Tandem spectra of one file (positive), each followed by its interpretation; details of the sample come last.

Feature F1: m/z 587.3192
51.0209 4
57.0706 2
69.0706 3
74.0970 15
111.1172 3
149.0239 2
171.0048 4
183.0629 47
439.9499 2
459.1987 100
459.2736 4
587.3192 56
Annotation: Low-mass fragments fit 74.0970 C4H12N+. Retention time: 10.7 min.

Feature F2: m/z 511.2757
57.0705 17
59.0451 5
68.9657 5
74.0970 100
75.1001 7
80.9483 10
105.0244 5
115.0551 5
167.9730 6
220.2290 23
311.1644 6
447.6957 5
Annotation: Low-mass fragments fit 74.0970 C4H12N+, 57.0705 C4H9+. Retention time: 10.5 min.

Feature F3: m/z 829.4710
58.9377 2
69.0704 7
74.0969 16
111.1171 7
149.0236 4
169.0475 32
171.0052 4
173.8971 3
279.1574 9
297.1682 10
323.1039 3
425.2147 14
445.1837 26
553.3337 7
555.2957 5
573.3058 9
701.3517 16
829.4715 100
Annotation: Low-mass fragments fit 111.1171 C8H15+, 74.0969 C4H12N+, 69.0704 C5H9+. Retention time: 10.9 min.

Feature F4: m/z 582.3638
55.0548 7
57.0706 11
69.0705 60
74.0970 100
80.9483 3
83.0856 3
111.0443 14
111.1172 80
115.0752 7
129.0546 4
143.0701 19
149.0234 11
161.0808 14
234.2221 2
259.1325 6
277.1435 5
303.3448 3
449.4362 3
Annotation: Formula candidates: C31H52NO9+ (score 0.74, explains 67%). Assuming C31H52NO9+: fragments: 277.1435 C16H21O4+, 161.0808 C7H13O4+, 149.0234 C8H5O3+, 143.0701 C7H11O3+, 115.0752 C6H11O2+, 111.1172 C8H15+, 111.0443 C6H7O2+, 69.0705 C5H9+, 57.0706 C4H9+, 55.0548 C4H7+. Retention time: 10.7 min.

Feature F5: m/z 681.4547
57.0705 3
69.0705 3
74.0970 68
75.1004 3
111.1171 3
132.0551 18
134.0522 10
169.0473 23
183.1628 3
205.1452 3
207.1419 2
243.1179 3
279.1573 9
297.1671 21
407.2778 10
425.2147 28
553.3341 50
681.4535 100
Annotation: The ion is C36H66NaO10+. Another ion of the same compound would help confirm this. Retention time: 10.8 min.

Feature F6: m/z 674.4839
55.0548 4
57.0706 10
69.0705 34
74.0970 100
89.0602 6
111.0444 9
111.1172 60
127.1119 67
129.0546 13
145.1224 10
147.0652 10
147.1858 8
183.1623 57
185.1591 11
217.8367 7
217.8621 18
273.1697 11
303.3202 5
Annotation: Best ion formula, uncertain: C36H68NO10+. This spectrum alone may not be enough to confirm it. Confidence 0.77. Retention time: 10.8 min.
Fragment ions: 55.0548 = C4H7+; 57.0706 = C4H9+; 69.0705 = C5H9+; 111.0444 = C6H7O2+; 111.1172 = C8H15+; 127.1119 = C8H15O+; 129.0546 = C6H9O3+; 145.1224 = C8H17O2+; 147.0652 = C6H11O4+; 273.1697 = C14H25O5+

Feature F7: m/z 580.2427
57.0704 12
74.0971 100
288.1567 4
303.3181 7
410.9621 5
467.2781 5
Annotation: Low-mass fragments fit 74.0971 C4H12N+, 57.0704 C4H9+. Retention time: 10.9 min.

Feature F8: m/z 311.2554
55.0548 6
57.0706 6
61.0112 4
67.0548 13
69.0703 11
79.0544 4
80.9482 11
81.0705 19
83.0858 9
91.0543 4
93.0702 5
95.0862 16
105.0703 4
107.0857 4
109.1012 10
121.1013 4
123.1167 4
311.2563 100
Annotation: Low-mass fragments fit 109.1012 C8H13+, 107.0857 C8H11+, 105.0703 C8H9+, 95.0862 C7H11+, 93.0702 C7H9+, 91.0543 C7H7+, 83.0858 C6H11+, 81.0705 C6H9+, 79.0544 C6H7+, 69.0703 C5H9+, 67.0548 C5H7+, 55.0548 C4H7+. Retention time: 10.7 min.

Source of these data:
Source given for the study: environmental samples
MS platform: Q Exactive
Setting: CTD cast seawater
Method: LC-MS/MS positive mode, Q Exactive
Material: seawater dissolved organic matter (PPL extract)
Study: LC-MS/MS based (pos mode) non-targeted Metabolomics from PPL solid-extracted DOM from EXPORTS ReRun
